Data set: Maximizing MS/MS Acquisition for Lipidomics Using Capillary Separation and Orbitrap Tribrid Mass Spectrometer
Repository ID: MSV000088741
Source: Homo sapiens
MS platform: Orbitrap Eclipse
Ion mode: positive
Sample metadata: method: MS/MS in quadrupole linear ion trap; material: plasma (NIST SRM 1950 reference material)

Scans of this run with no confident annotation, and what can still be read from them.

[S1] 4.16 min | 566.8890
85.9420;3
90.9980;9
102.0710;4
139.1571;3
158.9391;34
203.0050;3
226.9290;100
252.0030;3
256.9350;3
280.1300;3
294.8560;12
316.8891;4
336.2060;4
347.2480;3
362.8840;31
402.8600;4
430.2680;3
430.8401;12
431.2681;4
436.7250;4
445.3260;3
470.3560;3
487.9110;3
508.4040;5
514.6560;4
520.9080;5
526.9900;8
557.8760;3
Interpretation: Formula candidates: C11H14BrClKN2O15+ (score 0.65, explains 57%). The first would be C11H14BrClN2O15 as [M+K]+. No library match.

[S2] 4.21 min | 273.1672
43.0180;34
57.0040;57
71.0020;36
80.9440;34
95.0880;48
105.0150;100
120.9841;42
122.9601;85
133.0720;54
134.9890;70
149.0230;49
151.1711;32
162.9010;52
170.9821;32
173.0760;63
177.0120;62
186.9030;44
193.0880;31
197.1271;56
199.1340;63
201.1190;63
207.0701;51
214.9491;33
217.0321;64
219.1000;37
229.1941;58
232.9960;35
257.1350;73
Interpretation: Formula: undetermined. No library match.

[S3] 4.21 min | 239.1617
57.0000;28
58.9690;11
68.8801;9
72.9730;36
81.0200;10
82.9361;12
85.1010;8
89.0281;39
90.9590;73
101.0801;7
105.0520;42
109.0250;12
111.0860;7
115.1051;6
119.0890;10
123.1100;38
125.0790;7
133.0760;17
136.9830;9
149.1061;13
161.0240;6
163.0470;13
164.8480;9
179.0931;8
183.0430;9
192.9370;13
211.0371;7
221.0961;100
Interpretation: Formula: undetermined. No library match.

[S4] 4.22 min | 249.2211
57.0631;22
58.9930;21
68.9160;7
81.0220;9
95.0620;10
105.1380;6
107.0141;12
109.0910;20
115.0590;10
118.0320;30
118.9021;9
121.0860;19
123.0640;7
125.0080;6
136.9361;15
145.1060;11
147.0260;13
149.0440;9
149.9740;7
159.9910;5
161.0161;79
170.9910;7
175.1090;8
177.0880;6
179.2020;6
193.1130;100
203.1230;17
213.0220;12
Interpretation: Formula: undetermined. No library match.

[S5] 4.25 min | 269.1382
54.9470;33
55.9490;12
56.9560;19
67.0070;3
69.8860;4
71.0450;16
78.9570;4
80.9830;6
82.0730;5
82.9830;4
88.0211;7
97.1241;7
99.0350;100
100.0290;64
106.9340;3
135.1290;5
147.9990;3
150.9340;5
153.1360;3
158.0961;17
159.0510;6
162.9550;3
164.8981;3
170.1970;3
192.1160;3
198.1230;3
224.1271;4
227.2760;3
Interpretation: Ion formula probably C14H21O5+. This ion alone may not settle the call. Some main peaks are unassigned, so the spectrum may be mixed.

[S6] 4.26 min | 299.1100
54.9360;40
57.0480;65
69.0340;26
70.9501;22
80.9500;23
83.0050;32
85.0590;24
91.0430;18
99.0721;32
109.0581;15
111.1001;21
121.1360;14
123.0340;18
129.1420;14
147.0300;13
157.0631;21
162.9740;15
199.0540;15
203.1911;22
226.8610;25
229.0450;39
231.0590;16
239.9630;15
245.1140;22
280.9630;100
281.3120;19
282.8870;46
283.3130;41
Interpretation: Ion formula probably C12H20NaO7+. This ion alone may not settle the call.

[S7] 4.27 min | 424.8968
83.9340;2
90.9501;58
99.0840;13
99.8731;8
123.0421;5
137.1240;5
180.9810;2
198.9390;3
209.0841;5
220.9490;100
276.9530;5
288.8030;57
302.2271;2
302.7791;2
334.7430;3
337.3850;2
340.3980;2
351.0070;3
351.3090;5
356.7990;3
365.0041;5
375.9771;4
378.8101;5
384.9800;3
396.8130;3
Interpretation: Reads as inorganic or metal-containing ion. Estimated probability 0.65.

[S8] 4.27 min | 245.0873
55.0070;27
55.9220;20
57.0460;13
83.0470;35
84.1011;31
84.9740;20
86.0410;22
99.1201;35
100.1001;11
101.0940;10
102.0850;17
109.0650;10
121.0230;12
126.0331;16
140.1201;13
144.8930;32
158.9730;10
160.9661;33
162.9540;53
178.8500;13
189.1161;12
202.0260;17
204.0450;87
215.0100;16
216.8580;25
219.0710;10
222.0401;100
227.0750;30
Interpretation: Precursor loses H2O to 227.0750. Formula: undetermined. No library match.
